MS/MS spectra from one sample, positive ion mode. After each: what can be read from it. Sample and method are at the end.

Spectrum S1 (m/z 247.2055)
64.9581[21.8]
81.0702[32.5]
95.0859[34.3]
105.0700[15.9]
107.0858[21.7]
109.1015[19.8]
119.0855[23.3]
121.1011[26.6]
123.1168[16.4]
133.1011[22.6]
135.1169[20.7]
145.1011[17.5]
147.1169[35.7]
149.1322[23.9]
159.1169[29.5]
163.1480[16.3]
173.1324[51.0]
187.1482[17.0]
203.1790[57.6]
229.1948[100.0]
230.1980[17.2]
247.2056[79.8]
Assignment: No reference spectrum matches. No confident formula. Fragments with one fitting formula: 173.1324 C13H17+, 147.1169 C11H15+, 95.0859 C7H11+. tR 5.3 min.

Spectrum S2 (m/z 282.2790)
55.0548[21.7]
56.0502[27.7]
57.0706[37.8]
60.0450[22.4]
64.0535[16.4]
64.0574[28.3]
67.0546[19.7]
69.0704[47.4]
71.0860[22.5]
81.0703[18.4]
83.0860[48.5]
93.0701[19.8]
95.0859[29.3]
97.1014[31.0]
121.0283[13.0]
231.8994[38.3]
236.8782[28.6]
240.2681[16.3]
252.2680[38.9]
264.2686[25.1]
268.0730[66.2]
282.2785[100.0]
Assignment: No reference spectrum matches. No confident formula. Fragments with one fitting formula: 97.1014 C7H13+, 83.0860 C6H11+, 69.0704 C5H9+. tR 5.4 min.

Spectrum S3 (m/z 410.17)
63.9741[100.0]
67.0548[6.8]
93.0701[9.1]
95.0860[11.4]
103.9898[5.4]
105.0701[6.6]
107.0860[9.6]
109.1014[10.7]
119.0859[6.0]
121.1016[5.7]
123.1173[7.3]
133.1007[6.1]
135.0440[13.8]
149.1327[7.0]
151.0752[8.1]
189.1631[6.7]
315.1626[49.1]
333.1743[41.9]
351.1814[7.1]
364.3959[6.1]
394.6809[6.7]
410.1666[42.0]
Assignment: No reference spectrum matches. No confident formula. Fragments with one fitting formula: 109.1014 C8H13+, 107.0860 C8H11+, 95.0860 C7H11+. tR 5.4 min.

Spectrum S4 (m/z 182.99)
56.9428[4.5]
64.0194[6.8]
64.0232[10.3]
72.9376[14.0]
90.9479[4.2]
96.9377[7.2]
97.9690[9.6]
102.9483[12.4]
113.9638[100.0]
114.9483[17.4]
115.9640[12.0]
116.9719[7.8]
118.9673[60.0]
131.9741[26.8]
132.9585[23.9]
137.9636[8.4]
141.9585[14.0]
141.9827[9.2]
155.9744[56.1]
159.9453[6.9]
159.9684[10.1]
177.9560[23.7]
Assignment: Reads as inorganic or metal-containing ion. tR 5.5 min.

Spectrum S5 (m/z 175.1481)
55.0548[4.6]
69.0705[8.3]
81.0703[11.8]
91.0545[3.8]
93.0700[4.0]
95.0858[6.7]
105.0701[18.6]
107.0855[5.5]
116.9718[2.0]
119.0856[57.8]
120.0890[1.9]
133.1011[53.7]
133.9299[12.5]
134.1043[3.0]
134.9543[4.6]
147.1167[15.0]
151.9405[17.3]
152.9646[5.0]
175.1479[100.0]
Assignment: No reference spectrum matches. No confident formula. Fragments with one fitting formula: 133.1011 C10H13+, 119.0856 C9H11+, 105.0701 C8H9+. tR 5.6 min.

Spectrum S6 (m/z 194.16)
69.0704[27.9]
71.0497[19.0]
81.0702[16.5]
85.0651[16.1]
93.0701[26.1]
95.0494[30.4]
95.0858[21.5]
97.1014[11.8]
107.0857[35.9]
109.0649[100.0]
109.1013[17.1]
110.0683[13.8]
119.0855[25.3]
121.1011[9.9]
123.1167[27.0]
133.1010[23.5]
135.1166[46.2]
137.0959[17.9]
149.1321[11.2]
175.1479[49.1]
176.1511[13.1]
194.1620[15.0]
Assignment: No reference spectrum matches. No confident formula. tR 5.6 min.

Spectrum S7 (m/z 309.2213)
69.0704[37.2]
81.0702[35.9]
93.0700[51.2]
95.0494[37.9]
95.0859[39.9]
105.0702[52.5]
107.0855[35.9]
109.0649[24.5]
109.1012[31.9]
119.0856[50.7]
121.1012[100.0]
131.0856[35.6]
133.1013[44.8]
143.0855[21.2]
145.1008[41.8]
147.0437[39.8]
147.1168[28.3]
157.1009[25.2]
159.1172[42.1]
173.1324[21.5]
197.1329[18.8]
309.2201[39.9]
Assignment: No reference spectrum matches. No confident formula. Fragments with one fitting formula: 119.0856 C9H11+, 105.0702 C8H9+, 93.0700 C7H9+. tR 5.6 min.

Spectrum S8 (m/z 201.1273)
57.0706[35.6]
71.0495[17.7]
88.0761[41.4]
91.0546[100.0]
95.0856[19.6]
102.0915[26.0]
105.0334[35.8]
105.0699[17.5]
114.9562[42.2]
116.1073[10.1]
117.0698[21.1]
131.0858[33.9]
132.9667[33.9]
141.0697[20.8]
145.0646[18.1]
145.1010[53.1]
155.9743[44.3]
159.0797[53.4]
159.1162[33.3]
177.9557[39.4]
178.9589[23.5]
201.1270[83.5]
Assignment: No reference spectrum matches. No confident formula. Fragments with one fitting formula: 145.1010 C11H13+, 131.0858 C10H11+, 91.0546 C7H7+. tR 5.6 min.

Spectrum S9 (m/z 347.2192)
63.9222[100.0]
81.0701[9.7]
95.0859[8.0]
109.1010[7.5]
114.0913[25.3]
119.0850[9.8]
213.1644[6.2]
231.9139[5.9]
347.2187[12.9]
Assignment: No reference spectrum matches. No confident formula. Fragments with one fitting formula: 114.0913 C6H12NO+, 95.0859 C7H11+, 81.0701 C6H9+. tR 5.7 min.

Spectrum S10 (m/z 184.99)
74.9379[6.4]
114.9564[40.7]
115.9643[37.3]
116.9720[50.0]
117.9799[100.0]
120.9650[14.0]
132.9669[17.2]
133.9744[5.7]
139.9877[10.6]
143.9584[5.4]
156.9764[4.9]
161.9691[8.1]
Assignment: Reads as inorganic or metal-containing ion. tR 5.7 min.

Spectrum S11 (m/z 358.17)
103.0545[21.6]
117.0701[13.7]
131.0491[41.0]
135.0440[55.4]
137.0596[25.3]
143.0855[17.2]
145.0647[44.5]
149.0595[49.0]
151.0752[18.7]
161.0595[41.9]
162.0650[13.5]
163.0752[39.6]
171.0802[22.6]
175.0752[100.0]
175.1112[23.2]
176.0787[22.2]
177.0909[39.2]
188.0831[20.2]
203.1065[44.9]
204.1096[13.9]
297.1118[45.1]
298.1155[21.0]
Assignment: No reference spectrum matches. No confident formula. Fragments with one fitting formula: 143.0855 C11H11+, 117.0701 C9H9+, 103.0545 C8H7+. tR 5.7 min.

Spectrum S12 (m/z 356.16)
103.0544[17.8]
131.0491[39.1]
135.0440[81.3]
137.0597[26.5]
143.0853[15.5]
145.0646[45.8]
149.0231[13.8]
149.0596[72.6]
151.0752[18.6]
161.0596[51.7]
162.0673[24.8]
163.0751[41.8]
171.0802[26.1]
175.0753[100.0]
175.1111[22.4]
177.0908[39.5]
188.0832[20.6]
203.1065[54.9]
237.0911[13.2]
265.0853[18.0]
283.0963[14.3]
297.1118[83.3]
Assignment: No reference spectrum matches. No confident formula. Fragments with one fitting formula: 171.0802 C12H11O+, 145.0646 C10H9O+, 103.0544 C8H7+. tR 5.7 min.

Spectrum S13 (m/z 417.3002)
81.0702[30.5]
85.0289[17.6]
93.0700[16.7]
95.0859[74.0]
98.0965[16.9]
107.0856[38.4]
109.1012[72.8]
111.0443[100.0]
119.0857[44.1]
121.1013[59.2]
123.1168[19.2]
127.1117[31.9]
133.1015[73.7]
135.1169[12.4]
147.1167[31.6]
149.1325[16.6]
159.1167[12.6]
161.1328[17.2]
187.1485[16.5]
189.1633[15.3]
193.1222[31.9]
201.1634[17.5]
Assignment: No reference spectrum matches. No confident formula. Fragments with one fitting formula: 133.1015 C10H13+, 111.0443 C6H7O2+, 95.0859 C7H11+. tR 5.7 min.

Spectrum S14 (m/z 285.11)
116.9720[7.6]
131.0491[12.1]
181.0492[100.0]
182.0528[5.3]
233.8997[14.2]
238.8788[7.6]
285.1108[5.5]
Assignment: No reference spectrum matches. No confident formula. tR 5.8 min.

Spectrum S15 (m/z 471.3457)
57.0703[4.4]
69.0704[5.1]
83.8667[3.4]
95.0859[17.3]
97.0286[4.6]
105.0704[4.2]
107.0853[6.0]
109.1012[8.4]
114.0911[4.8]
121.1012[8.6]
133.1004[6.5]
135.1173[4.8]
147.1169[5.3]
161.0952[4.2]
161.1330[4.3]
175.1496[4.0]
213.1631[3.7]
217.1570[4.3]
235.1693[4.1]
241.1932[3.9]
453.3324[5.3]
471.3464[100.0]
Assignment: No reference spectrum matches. No confident formula. Fragments with one fitting formula: 109.1012 C8H13+, 107.0853 C8H11+, 95.0859 C7H11+. tR 5.8 min.

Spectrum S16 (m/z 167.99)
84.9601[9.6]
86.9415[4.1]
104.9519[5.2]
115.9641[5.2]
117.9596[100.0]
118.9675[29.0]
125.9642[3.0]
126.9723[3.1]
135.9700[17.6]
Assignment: Reads as inorganic or metal-containing ion. tR 5.8 min.

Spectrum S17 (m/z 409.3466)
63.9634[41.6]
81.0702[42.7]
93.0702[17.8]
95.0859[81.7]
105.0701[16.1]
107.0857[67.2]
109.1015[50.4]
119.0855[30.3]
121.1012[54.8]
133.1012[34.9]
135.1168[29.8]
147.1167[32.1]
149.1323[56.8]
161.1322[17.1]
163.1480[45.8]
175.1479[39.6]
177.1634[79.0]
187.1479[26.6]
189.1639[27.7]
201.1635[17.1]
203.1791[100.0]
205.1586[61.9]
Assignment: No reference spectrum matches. No confident formula. Fragments with one fitting formula: 149.1323 C11H17+, 107.0857 C8H11+, 95.0859 C7H11+. tR 5.8 min.

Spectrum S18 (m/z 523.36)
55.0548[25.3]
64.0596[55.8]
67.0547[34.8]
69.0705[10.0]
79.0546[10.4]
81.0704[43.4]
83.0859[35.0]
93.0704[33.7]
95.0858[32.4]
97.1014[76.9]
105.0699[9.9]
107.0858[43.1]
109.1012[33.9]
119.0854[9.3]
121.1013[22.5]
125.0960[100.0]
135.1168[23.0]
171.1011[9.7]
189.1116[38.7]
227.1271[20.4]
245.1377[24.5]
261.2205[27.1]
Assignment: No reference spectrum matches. No confident formula. Fragments with one fitting formula: 125.0960 C8H13O+, 97.1014 C7H13+, 81.0704 C6H9+. tR 5.9 min.

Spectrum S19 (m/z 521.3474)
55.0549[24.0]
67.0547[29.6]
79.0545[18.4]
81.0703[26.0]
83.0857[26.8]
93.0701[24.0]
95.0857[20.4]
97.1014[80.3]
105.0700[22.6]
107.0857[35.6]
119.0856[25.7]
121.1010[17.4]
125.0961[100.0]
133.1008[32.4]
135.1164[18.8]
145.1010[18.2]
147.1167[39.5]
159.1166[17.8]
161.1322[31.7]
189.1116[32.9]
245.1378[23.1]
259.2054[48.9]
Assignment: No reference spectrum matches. No confident formula. Fragments with one fitting formula: 147.1167 C11H15+, 125.0961 C8H13O+, 97.1014 C7H13+. tR 5.9 min.

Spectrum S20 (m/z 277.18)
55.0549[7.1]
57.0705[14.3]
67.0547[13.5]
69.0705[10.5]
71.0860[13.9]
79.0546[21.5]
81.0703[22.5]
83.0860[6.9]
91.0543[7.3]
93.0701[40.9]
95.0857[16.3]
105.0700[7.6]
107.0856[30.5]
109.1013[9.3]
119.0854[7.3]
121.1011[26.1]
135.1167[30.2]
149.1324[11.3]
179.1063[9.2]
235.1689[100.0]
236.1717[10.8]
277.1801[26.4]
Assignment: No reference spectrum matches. No confident formula. Fragments with one fitting formula: 135.1167 C10H15+, 107.0856 C8H11+, 93.0701 C7H9+. tR 5.9 min.

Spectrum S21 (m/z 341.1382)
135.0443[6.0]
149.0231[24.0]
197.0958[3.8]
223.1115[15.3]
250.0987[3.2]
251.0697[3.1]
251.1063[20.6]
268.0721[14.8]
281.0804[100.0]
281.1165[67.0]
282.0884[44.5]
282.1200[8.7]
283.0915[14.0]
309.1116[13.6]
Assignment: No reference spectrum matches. No confident formula. Fragments with one fitting formula: 149.0231 C8H5O3+. tR 5.9 min.

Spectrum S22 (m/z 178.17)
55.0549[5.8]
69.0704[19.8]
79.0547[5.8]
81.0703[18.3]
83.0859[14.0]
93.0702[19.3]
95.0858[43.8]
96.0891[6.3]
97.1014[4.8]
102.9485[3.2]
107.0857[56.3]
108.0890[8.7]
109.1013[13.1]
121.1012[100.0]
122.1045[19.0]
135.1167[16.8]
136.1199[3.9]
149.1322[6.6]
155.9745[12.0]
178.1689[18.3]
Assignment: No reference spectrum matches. No confident formula. Fragments with one fitting formula: 135.1167 C10H15+, 109.1013 C8H13+, 107.0857 C8H11+. tR 5.9 min.

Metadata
Organism: Euphorbiaceae
Instrument: Q-Exactive Plus
Preparation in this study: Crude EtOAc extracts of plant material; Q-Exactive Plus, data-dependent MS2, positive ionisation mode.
Material: plant crude extract
Method: Q-Exactive Plus, ddMS2, positive mode
Extract: ethyl acetate
Setting: New Caledonia
Study: New Caledonian Euphorbiaceae part1
Tags: euphorbiaceae, new-caledonia
